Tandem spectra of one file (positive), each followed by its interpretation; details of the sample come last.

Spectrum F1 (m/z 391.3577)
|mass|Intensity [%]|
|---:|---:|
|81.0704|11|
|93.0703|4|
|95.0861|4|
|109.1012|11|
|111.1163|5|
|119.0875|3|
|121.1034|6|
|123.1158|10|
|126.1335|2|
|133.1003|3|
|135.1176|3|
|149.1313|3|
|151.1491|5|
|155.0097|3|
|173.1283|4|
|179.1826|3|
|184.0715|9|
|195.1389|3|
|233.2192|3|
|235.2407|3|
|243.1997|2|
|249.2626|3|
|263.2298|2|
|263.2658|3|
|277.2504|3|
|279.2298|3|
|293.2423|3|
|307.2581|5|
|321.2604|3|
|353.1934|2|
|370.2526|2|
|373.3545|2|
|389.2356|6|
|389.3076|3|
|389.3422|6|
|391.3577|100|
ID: Fragments with one fitting formula: 173.1283 C8H17N2O2+, 111.1163 C8H15+, 109.1012 C8H13+, 93.0703 C7H9+, 81.0704 C6H9+. Formula: undetermined. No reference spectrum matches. Eluted at 665 s.

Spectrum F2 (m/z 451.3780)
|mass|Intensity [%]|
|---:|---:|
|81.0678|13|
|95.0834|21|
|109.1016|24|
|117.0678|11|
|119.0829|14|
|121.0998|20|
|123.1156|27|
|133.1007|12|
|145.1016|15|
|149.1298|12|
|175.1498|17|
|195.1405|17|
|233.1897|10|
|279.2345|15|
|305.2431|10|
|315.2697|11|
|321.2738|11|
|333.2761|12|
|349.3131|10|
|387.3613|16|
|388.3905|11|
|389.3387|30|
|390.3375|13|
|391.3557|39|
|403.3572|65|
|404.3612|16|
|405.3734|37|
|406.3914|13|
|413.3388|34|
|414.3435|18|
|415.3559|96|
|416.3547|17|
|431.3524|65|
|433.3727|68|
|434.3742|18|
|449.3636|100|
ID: The ion is C28H51O4+. Eluted at 665 s.

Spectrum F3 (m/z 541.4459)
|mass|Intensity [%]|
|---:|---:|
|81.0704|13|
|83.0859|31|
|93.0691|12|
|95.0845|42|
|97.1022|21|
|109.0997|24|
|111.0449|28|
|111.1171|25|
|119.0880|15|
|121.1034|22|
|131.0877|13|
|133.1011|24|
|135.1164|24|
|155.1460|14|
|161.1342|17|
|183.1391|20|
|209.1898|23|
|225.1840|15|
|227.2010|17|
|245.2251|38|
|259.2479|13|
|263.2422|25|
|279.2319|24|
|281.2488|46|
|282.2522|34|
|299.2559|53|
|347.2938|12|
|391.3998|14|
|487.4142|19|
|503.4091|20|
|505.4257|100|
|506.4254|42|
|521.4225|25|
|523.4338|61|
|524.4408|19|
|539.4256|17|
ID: Best ion formula, uncertain: C32H61O6+. This scan alone may not settle the call. Eluted at 666 s.

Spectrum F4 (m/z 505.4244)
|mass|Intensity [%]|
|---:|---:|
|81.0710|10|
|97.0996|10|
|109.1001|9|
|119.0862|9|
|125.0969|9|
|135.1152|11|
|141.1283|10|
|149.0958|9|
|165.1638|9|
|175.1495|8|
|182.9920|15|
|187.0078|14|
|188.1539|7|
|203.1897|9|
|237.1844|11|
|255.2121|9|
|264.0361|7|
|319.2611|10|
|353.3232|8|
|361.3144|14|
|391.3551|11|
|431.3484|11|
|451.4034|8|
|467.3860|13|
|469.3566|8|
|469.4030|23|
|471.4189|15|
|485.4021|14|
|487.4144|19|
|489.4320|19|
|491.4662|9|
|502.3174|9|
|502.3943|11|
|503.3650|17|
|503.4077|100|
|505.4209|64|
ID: Losses from the precursor: H2O to 487.4144, 2 H2O to 469.4030. Formula candidates: C32H57O4+, score 0.92. If right, neutral C32H56O4, [M+H]+. Under C32H57O4+: fragments: 487.4144 C32H55O3+, 469.4030 C32H53O2+, 391.3551 C26H47O2+, 237.1844 C15H25O2+, 165.1638 C12H21+, 149.0958 C10H13O+, 125.0969 C8H13O+, 119.0862 C9H11+. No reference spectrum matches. Eluted at 667 s.

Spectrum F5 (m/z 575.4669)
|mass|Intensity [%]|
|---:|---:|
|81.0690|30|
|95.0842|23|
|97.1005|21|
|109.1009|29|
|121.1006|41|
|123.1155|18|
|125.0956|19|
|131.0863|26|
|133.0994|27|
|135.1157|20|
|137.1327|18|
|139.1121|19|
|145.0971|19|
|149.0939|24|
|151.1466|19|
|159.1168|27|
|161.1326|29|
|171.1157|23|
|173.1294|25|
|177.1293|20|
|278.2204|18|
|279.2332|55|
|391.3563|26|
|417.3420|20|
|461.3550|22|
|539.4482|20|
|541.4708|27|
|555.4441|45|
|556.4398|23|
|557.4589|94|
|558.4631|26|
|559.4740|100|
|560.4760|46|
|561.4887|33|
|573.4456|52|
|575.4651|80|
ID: Best ion formula, uncertain: C36H63O5+. Eluted at 668 s.

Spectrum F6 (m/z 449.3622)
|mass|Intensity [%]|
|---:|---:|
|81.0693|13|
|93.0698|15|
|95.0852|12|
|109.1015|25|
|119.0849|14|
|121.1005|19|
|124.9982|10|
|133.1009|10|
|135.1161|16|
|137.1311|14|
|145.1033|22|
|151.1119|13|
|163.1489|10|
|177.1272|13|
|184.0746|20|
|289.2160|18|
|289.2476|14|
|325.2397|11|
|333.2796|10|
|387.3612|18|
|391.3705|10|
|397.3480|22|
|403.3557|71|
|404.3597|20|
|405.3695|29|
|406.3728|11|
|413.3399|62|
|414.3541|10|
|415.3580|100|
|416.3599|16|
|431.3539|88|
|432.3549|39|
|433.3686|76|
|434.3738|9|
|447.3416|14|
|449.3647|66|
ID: The ion is C28H49O4+. Eluted at 668 s.

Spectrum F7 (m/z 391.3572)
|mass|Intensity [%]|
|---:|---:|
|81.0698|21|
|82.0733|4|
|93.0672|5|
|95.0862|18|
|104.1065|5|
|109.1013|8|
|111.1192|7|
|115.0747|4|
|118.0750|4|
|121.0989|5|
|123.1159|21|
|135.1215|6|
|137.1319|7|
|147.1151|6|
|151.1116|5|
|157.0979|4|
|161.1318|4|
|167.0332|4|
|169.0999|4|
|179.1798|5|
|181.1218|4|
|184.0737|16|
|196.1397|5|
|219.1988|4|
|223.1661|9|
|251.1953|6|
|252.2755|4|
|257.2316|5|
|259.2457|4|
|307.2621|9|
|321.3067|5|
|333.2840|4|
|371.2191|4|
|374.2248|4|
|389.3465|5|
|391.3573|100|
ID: Fragments with one fitting formula: 161.1318 C12H17+, 151.1116 C10H15O+, 137.1319 C10H17+, 109.1013 C8H13+, 104.1065 C5H14NO+, 81.0698 C6H9+. Possible markers: 104.1065 (choline). Formula: undetermined. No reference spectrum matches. Eluted at 668 s.

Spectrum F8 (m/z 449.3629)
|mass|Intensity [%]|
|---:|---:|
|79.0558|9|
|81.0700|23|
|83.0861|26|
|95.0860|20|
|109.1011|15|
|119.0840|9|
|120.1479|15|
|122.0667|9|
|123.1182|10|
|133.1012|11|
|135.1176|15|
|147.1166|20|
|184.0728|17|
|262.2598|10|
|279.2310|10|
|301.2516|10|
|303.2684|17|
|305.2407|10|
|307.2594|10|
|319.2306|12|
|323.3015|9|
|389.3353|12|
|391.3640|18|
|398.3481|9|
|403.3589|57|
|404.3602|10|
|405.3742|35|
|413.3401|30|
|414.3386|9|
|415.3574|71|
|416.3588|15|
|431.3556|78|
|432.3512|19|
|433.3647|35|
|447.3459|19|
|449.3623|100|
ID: Best ion formula, uncertain: C28H49O4+. Eluted at 669 s.

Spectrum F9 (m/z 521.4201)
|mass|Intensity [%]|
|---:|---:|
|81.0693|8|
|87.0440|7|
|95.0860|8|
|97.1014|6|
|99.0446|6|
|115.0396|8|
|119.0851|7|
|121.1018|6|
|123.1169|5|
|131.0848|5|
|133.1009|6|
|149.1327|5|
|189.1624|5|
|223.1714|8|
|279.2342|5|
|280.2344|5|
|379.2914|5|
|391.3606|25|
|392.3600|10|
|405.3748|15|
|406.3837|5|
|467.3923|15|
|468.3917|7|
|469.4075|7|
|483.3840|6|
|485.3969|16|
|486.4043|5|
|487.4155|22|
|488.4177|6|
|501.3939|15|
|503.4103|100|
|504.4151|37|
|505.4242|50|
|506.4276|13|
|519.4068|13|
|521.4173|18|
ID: The ion is C32H57O5+. This scan alone may not settle the call. Eluted at 670 s.

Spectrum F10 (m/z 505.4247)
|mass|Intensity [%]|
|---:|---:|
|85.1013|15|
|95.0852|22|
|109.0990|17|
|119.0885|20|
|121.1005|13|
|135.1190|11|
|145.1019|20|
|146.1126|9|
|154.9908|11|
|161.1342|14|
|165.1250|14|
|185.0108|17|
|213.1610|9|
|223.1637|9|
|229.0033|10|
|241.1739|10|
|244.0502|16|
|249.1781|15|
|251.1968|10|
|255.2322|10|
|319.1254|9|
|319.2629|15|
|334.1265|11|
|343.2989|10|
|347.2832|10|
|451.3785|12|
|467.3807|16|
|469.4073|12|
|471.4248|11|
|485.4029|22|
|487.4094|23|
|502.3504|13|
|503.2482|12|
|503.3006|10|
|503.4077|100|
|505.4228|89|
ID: Best ion formula, uncertain: C32H57O4+. Eluted at 670 s.

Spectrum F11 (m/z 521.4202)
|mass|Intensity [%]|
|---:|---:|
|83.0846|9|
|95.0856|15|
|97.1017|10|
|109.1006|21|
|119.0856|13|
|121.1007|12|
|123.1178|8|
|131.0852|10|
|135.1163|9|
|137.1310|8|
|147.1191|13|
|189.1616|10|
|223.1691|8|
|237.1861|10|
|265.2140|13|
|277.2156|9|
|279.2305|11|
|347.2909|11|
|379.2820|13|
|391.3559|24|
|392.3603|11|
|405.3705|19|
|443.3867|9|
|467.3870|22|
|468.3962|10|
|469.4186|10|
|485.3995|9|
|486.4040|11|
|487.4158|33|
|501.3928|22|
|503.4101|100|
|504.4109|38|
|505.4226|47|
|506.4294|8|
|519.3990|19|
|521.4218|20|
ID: The ion is C32H57O5+. This scan alone may not settle the call. Eluted at 672 s.

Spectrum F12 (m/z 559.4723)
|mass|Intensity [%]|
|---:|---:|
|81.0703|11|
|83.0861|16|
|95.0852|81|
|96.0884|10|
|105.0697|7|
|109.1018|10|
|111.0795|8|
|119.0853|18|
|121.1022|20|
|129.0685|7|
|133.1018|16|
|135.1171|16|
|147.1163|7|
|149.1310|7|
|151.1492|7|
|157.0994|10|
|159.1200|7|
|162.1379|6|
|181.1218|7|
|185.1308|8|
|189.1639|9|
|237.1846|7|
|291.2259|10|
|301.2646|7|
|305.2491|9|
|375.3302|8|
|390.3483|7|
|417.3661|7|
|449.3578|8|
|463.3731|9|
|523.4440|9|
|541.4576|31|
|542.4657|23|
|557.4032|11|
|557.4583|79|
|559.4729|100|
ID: Best ion formula, uncertain: C36H63O4+. Eluted at 674 s.

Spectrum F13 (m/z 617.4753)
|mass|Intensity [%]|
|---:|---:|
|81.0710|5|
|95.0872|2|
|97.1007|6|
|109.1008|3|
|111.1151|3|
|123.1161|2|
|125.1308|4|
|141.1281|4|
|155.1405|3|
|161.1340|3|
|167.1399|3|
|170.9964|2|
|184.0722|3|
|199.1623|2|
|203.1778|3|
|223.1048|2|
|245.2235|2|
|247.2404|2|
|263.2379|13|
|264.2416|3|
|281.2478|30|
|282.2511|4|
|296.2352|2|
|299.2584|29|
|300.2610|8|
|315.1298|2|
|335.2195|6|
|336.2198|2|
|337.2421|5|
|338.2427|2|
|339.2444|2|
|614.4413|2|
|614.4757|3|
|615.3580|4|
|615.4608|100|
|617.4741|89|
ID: Best ion formula, uncertain: C36H66NaO6+. This scan alone may not settle the call. Eluted at 674 s.

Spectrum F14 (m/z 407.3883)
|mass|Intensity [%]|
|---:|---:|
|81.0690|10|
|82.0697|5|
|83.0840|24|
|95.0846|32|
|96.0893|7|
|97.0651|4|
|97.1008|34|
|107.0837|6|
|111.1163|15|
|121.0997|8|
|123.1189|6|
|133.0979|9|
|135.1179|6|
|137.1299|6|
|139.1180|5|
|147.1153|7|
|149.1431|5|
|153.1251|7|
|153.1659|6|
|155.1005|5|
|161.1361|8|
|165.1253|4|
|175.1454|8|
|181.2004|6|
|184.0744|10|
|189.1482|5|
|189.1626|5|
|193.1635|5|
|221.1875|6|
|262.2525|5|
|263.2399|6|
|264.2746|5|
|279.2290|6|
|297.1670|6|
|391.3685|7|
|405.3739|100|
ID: Best ion formula, uncertain: C27H51O2+. Eluted at 675 s.

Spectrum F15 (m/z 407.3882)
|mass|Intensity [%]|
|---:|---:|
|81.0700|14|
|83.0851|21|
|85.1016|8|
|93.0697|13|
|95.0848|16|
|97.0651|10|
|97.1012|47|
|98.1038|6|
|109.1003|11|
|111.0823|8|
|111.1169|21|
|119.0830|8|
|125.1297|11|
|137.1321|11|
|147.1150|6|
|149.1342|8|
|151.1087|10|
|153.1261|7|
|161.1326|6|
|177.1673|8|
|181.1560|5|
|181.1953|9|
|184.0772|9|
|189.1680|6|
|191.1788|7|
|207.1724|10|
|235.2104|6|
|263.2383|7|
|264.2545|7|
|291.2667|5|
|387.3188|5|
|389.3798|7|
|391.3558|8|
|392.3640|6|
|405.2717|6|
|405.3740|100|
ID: The ion is C27H51O2+. Estimated probability 0.92. Eluted at 675 s.
Peak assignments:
- 81.0700 C6H9+
- 83.0851 C6H11+
- 85.1016 C6H13+
- 93.0697 C7H9+
- 95.0848 C7H11+
- 97.0651 C6H9O+
- 97.1012 C7H13+
- 109.1003 C8H13+
- 111.1169 C8H15+
- 137.1321 C10H17+
- 161.1326 C12H17+
- 181.1953 C13H25+
- 191.1788 C14H23+
- 391.3558 C26H47O2+ (CH4 lost)

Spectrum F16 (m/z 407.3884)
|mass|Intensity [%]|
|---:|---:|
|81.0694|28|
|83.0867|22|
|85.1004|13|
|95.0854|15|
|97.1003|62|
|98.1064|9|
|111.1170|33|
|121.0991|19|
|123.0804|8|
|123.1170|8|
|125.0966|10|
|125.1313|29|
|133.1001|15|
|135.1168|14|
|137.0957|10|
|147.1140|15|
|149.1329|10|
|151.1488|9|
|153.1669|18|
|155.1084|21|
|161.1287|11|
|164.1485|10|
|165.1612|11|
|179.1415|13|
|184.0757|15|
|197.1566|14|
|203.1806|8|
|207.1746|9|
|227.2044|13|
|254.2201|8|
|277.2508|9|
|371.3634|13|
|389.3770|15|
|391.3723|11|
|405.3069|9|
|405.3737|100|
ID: The ion is C27H51O2+. Eluted at 677 s.

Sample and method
Organism: Homo sapiens
Mass spectrometer: maXis 4G
Preparation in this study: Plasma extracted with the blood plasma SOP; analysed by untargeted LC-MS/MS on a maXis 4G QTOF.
Material: blood plasma
Clinical group: healthy
Dataset: Nobel twin study blood plasma
Accession: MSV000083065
